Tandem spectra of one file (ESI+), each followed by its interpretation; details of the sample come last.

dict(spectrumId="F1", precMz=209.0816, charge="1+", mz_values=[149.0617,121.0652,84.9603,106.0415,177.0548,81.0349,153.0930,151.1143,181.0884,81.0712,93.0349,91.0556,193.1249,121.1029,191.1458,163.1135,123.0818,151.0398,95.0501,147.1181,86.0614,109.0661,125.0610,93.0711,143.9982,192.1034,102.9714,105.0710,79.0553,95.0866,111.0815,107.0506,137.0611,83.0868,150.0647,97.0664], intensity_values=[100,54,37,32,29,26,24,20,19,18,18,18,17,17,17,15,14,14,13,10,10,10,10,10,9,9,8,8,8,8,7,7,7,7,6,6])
Composition C11H13O4+; not identified further. A better scan would help confirm this. Elutes at 3.1 min.

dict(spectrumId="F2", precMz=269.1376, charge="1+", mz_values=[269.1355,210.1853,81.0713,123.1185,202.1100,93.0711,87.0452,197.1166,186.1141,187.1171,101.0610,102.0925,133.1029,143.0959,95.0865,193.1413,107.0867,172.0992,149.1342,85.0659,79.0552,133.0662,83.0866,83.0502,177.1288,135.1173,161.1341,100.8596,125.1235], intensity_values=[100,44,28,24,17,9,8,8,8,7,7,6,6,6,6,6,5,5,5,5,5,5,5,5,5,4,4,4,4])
Small ions: 135.1173 C10H15+, 95.0865 C7H11+, 85.0659 C5H9O+, 83.0866 C6H11+, 83.0502 C5H7O+, 79.0552 C6H7+. No confident formula. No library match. Elutes at 3.2 min.

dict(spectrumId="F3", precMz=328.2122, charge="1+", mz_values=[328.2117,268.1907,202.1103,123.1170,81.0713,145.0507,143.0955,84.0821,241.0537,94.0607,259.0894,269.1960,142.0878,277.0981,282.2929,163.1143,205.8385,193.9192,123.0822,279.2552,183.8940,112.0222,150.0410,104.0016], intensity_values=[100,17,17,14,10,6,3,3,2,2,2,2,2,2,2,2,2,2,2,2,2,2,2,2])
Composition C17H30NO5+; not identified further. A better scan would help confirm this. Elutes at 3.2 min.

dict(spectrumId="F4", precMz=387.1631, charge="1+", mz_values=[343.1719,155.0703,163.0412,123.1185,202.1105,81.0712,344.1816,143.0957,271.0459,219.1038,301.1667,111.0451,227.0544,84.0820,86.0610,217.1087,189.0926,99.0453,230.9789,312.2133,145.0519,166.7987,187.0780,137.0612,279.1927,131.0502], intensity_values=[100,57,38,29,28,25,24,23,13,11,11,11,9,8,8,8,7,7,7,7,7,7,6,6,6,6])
Small ions: 111.0451 C6H7O2+, 86.0610 C4H8NO+. No confident formula. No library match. Elutes at 3.3 min.

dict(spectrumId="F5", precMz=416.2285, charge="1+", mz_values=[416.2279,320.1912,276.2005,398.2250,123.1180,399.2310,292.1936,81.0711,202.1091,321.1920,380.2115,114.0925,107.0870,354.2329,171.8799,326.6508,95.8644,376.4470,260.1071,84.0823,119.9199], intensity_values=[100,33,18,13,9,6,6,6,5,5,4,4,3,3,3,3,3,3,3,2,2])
Small ions: 123.1180 C9H15+, 114.0925 C6H12NO+. No confident formula. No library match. Elutes at 3.3 min.

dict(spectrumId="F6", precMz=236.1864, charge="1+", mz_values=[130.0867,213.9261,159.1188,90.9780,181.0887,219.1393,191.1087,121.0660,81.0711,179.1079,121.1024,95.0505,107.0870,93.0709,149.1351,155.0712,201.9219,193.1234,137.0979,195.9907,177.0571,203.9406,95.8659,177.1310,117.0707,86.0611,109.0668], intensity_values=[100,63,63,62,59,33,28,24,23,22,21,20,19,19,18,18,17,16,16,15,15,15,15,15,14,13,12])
No confident formula. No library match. Elutes at 3.4 min.

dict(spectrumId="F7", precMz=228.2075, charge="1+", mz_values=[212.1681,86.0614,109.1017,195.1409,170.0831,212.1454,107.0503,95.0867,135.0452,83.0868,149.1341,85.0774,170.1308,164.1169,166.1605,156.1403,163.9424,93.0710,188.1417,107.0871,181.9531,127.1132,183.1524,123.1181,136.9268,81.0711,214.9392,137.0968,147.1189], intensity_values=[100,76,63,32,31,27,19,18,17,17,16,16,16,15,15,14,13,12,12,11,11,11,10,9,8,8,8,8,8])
Best ion formula, uncertain: C12H26N3O+. The call may need more than this one scan. Elutes at 3.4 min.

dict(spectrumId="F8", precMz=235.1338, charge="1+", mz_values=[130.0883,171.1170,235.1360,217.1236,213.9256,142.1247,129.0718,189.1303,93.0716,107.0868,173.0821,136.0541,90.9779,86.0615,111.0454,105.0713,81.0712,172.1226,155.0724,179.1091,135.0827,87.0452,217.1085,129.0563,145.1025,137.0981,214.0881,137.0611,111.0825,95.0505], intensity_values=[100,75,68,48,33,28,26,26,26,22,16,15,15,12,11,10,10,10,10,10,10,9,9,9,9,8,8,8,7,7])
Precursor loses H2O to 217.1236, CH2O2 + H2O to 171.1170. Small ions: 171.1170 C13H15+. No confident formula. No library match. Elutes at 3.4 min.

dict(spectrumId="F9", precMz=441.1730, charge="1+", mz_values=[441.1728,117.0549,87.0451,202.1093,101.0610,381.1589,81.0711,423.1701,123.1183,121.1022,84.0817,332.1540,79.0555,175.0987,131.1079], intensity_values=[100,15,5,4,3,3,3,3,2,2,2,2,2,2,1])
Small ions: 121.1022 C9H13+, 117.0549 C5H9O3+, 87.0451 C4H7O2+, 84.0817 C5H10N+. No confident formula. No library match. Elutes at 3.5 min.

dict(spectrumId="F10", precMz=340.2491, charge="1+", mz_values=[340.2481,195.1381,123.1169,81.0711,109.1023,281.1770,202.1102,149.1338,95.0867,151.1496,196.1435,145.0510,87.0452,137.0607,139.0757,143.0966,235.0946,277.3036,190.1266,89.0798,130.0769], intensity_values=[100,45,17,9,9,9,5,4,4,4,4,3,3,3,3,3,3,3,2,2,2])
Precursor loses C3H9N to 281.1770. Small ions: 137.0607 C8H9O2+, 123.1169 C9H15+. Formula candidates: C19H34NO4+ (score 0.21, explains 31%). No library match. Elutes at 3.5 min.

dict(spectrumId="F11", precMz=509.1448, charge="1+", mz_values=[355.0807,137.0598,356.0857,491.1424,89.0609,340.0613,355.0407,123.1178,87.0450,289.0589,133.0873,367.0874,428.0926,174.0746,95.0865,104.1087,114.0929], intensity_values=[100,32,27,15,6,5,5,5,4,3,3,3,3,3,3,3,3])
C27H25O10+; most likely C27H24O10 as [M+H]+. No structure assigned. (p = 0.83). Elutes at 3.5 min.
Possible structures for C27H24O10 [M+H]+ (probability): COc1cc(C2c3c(cc(OC)c(O)c3OC)-c3oc4cc(O)cc(O)c4c(=O)c3C2CO)ccc1O, p=0.14; not listed, p=0.86
Annotated peaks: 355.0807 C19H15O7+; 137.0598 C8H9O2+; 123.1178 C9H15+; 89.0609 C4H9O2+; 87.0450 C4H7O2+

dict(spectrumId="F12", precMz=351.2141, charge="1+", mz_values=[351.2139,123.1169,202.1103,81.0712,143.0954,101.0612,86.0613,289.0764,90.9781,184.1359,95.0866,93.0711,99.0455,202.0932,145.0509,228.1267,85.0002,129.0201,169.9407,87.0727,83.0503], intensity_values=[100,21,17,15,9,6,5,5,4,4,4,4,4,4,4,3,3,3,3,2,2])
Composition C18H32NaO5+; not identified further. This ion alone may not settle the call. Elutes at 3.6 min.

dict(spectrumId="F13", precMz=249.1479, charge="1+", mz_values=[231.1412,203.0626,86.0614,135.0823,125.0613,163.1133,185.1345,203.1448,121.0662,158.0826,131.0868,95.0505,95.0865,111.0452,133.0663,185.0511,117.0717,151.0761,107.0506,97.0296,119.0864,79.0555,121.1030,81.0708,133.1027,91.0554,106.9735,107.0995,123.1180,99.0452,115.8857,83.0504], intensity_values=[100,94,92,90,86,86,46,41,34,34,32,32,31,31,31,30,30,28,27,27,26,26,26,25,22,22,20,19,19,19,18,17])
Small ions: 123.1180 C9H15+, 119.0864 C9H11+, 111.0452 C6H7O2+, 95.0865 C7H11+, 81.0708 C6H9+. No confident formula. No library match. Elutes at 3.6 min.

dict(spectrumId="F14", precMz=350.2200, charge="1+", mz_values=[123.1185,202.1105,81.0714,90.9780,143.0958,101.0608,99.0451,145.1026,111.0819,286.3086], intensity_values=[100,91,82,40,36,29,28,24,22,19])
Small ions: 101.0608 C5H9O2+, 99.0451 C5H7O2+. No confident formula. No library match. Elutes at 3.7 min.

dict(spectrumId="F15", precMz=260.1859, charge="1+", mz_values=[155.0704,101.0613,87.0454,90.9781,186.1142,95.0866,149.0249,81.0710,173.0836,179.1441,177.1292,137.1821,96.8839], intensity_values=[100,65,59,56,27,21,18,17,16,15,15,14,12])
Best ion formula, uncertain: C13H26NO4+. Much of the strong signal is not assigned to this ion. Elutes at 3.7 min.

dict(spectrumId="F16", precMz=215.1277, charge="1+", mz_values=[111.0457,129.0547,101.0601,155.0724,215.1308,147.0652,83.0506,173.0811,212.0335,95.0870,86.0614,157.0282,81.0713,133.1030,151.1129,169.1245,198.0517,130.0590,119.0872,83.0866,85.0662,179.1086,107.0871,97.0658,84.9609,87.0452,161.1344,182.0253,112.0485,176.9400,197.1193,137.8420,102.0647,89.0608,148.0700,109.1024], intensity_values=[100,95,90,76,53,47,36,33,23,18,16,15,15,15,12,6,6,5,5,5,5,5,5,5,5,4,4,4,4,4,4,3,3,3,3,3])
Precursor loses C3H6 to 173.0811, CH2O2 + H2O to 151.1129, C5H8 to 147.0652. Small ions: 151.1129 C10H15O+, 101.0601 C5H9O2+, 83.0866 C6H11+. No confident formula. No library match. Elutes at 3.7 min.

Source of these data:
Species: Zea mays
Acquired on: Q-Exactive
Health: infected
Method: Q-Exactive LC-MS/MS
Project: 3D-Maize I
Repository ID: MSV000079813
